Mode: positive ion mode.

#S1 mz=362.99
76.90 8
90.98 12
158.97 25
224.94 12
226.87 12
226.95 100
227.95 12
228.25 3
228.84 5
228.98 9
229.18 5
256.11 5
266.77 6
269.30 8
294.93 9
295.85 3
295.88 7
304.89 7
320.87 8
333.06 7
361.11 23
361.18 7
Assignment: Reads as inorganic or metal-containing ion. Estimated probability 0.65. Elutes at 553 s.

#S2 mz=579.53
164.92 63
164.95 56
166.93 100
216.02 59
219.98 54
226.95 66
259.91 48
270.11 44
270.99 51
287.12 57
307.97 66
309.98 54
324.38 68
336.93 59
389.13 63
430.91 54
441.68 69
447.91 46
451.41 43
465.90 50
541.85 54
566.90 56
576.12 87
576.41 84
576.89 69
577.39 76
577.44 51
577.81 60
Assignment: Reads as inorganic or metal-containing ion. Estimated probability 0.65. Elutes at 574 s.

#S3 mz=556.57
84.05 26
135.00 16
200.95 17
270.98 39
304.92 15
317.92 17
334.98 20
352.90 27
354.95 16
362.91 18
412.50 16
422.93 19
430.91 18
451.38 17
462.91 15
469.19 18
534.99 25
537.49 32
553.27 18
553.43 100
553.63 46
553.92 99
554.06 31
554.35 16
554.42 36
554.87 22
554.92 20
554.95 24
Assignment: Reads as inorganic or metal-containing ion. Estimated probability 0.65. Elutes at 591 s.

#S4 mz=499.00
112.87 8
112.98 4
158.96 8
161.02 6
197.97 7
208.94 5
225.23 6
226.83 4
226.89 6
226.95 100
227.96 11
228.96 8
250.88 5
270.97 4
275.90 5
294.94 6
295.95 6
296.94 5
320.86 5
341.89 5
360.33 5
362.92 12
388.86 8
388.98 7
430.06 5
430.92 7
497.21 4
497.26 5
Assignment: Reads as inorganic or metal-containing ion. Estimated probability 0.65. Elutes at 597 s.

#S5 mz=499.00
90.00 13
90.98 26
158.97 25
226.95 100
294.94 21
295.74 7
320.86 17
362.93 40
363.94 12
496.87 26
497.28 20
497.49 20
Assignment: Reads as inorganic or metal-containing ion. Estimated probability 0.65. Elutes at 601 s.

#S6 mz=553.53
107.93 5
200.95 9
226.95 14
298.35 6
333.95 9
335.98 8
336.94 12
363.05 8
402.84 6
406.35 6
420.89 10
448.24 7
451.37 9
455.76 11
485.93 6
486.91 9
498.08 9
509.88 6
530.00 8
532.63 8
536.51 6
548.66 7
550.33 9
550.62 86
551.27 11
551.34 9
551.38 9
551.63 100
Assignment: Reads as inorganic or metal-containing ion. Estimated probability 0.65. Elutes at 602 s.

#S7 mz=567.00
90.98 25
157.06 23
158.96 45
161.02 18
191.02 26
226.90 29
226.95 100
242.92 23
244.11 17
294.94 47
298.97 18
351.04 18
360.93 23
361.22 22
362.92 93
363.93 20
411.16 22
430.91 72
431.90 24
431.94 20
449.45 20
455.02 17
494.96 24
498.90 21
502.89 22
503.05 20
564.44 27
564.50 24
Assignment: Reads as inorganic or metal-containing ion. Estimated probability 0.65. Elutes at 606 s.

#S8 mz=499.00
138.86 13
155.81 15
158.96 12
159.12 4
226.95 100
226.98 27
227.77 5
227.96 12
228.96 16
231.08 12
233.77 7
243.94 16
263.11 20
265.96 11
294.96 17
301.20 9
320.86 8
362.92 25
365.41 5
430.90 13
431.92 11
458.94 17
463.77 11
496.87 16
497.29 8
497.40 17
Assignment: Reads as inorganic or metal-containing ion. Estimated probability 0.65. Elutes at 607 s.

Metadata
Organism: Homo sapiens
MS platform: maXis
Study design: Skin swabs from many body sites of two healthy volunteers were analysed by LC-MS/MS to map the molecular composition of the skin surface in 3D. Beauty products used by the subjects and blanks are also included.
Method: electrospray ionization (positive), C18 reverse phase, maXis Impact
Extract: ethanol-water (1:1)
Clinical group: healthy
Material: skin swab
Project: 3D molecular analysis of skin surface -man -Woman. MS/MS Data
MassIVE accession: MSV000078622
